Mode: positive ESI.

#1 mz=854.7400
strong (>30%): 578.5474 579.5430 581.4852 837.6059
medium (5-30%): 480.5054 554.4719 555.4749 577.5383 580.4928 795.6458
Best ion formula, uncertain: C51H100NO8+. This scan alone may not settle the call. Eluted at 3713 s.

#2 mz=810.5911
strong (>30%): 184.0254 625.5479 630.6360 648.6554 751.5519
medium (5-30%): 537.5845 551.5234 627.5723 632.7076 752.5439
Best ion formula, uncertain: C46H85NO8P+. This scan alone may not settle the call. Eluted at 3717 s.

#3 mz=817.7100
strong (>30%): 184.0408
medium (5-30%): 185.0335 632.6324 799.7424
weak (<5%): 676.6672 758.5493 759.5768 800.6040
Best ion formula, uncertain: C47H98N2O6P+. This scan alone may not settle the call. Eluted at 3728 s.

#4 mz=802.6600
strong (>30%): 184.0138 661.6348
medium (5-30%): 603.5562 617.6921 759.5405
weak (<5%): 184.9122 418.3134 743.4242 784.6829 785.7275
A weak lead: PE O-41:1, C46H92NO7P, [M+H]+. (p = 0.51). Eluted at 3739 s.
Peak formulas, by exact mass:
  184.0138 = C7H7NO3P+
  603.5562 = C39H73NO3+•
  617.6921 = C44H89+

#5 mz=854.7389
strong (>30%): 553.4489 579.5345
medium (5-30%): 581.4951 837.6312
Composition C51H100NO8+; not identified further. This scan alone may not settle the call. Eluted at 3837 s.

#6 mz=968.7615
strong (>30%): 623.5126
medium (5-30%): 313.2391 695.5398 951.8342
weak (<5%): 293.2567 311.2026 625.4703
Likely formula C63H98O6 ([M+NH4]+, ion C63H102NO6+). (p = 0.80). Eluted at 3891 s.
Peak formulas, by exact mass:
  623.5126 = C45H67O+

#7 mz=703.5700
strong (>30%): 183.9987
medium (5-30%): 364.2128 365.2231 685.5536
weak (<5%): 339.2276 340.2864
Candidate ion formulas, none certain: C39H80N2O6P+ 0.23. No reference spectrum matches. Eluted at 3928 s.

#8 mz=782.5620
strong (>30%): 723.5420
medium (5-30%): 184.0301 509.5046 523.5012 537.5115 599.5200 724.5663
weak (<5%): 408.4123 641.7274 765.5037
Composition C44H81NO8P+; not identified further. This scan alone may not settle the call. Much of the strong signal is not assigned to this ion. Eluted at 3945 s.

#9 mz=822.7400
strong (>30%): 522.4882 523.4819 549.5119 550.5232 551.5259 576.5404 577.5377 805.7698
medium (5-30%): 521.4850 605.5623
Best ion formula, uncertain: C51H98NO6+. What was isolated is the M+2 isotope of that ion. Eluted at 3960 s.

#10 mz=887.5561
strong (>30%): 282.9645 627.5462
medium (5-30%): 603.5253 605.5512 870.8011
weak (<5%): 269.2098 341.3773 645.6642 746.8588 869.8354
Best ion formula, uncertain: C45H85NaO13P+. This scan alone may not settle the call. Eluted at 3963 s.

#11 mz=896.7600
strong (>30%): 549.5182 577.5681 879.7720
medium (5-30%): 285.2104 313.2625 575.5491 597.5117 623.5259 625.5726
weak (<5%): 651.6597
Likely formula C57H98O6 ([M+NH4]+, ion C57H102NO6+). Class: Glycerolipids. This scan alone may not settle the call. (p = 0.88). Eluted at 3989 s.
Peak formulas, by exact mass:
  549.5182 = C36H69O3+
  575.5491 = C42H71+
  577.5681 = C42H73+
  625.5726 = C39H77O5+

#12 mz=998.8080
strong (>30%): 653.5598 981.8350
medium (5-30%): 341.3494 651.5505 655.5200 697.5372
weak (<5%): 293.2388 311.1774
Likely formula C65H104O6 ([M+NH4]+, ion C65H108NO6+). This scan alone may not settle the call. (p = 0.91). Eluted at 4014 s.
Peak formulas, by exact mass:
  651.5505 = C40H75O6+
  653.5598 = C47H73O+

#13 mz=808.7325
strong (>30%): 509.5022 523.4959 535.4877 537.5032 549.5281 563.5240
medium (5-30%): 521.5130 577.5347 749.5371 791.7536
Composition C50H98NO6+; not identified further. This scan alone may not settle the call. Eluted at 4018 s.

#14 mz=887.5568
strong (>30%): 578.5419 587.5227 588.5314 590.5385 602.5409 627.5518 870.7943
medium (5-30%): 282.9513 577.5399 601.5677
Best ion formula, uncertain: C47H84O13P+. Another ion of the same compound would help confirm this. Eluted at 4029 s.

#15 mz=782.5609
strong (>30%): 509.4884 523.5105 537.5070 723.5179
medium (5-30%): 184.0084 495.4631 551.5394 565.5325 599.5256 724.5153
Best ion formula, uncertain: C42H82NNaO8P+. This scan alone may not settle the call. (p = 0.70). Eluted at 4031 s.
Peak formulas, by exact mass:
  509.4884 = C33H65O3+
  551.5394 = C39H69N+•

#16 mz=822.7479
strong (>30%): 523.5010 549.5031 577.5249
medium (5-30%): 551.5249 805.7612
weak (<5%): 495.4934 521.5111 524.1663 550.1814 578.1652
Best ion formula, uncertain: C51H100NO6+. Eluted at 4050 s.

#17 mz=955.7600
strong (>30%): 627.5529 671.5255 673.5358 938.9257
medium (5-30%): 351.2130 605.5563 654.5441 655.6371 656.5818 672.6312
Best ion formula, uncertain: C61H104NaO6+. Eluted at 4105 s.
Peak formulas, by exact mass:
  351.2130 = C20H31O5+
  605.5563 = C41H74NaO+
  627.5529 = C38H75O6+
  673.5358 = C42H73O6+

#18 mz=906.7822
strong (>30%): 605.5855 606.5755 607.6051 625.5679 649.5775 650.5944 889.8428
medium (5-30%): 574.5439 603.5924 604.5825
Best ion formula, uncertain: C59H104NO5+. Another ion of the same compound would help confirm this. Eluted at 4123 s.

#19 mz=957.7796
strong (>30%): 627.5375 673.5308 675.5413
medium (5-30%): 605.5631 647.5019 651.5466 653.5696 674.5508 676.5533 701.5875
Composition C61H106NaO6+; not identified further. This scan alone may not settle the call. Eluted at 4127 s.

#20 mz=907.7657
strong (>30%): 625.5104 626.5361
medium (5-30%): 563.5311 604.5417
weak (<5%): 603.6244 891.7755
Best ion formula, uncertain: C59H103O6+. Much of the strong signal is not assigned to this ion. Eluted at 4132 s.

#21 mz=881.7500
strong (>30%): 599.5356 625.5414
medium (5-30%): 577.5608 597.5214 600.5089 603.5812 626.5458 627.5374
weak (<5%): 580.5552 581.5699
Likely formula C55H102O6 ([M+Na]+, ion C55H102NaO6+). This scan alone may not settle the call. (p = 0.91). Eluted at 4143 s.
Peak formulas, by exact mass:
  597.5214 = C40H69O3+
  599.5356 = C40H71O3+
  600.5089 = C39H68O4+•

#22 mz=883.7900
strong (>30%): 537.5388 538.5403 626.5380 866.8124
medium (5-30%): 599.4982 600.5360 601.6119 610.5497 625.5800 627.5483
Best ion formula, uncertain: C57H104NO5+. What was isolated is the M+1 isotope of that ion. Eluted at 4155 s.

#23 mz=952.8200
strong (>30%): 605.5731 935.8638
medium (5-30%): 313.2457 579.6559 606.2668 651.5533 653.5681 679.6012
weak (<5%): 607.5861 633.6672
Best ion formula, uncertain: C61H110NO6+. This scan alone may not settle the call. Eluted at 4166 s.

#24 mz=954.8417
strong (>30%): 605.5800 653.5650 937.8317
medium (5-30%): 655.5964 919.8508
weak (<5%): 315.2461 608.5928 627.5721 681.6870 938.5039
Best ion formula, uncertain: C61H112NO6+. This scan alone may not settle the call. Much of the strong signal is not assigned to this ion. Eluted at 4185 s.

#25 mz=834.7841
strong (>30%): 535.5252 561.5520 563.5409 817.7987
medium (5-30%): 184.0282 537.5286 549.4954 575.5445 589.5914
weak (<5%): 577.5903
Best ion formula, uncertain: C53H104NO5+. Eluted at 4193 s.

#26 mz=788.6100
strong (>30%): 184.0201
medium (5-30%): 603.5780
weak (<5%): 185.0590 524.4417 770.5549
Best ion formula, uncertain: C44H87NO8P+. This scan alone may not settle the call. Eluted at 4231 s.

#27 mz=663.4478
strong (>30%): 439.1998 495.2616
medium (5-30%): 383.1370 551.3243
Likely Tris(2,4-di-tert-butylphenyl)phosphate, CC(C)(C)c1ccc(OP(=O)(Oc2ccc(C(C)(C)C)cc2C(C)(C)C)Oc2ccc(C(C)(C)C)cc2C(C)(C)C)c(C(C)(C)C)c1 or a close isomer (C42H63O4P, [M+H]+). Class: Organic phosphoric acids and derivatives. (p = 0.83). Eluted at 4244 s.
Peak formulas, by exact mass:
  383.1370 = C22H24O4P+
  439.1998 = C26H32O4P+
  495.2616 = C30H40O4P+
  551.3243 = C34H48O4P+
Structure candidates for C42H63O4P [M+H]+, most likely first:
  Tris(2,4-di-tert-butylphenyl)phosphate, CC(C)(C)c1ccc(OP(=O)(Oc2ccc(C(C)(C)C)cc2C(C)(C)C)Oc2ccc(C(C)(C)C)cc2C(C)(C)C)c(C(C)(C)C)c1 (0.43)
  tris(3,5-ditert-butylphenyl) phosphate, CC(C)(C)c1cc(OP(=O)(Oc2cc(C(C)(C)C)cc(C(C)(C)C)c2)Oc2cc(C(C)(C)C)cc(C(C)(C)C)c2)cc(C(C)(C)C)c1 (0.03)
  none of these (0.54)

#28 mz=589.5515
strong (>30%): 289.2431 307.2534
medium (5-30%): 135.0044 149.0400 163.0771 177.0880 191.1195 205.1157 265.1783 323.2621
Best ion formula, uncertain: C39H73O3+. This scan alone may not settle the call. Much of the strong signal is not assigned to this ion. Eluted at 4253 s.

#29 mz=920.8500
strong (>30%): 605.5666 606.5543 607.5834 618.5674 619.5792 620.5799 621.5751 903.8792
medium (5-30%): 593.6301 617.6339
Best ion formula, uncertain: C58H112NO6+. What was isolated is the M+2 isotope of that ion. Eluted at 4259 s.

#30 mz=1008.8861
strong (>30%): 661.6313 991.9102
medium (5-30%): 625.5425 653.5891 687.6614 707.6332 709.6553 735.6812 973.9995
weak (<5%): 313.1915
Best ion formula, uncertain: C65H118NO6+. Eluted at 4271 s.

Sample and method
Organism or sample type: Homo sapiens
Instrument: LTQ Orbitrap Velos
Preparation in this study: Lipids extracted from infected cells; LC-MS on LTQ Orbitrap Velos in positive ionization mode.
Sample metadata: dose: MOI 5; time: 0 h post-infection; strain: 2B4; treatment: mock infection; material: cells; method: lipidomics, positive ionization, LTQ Orbitrap Velos
Study: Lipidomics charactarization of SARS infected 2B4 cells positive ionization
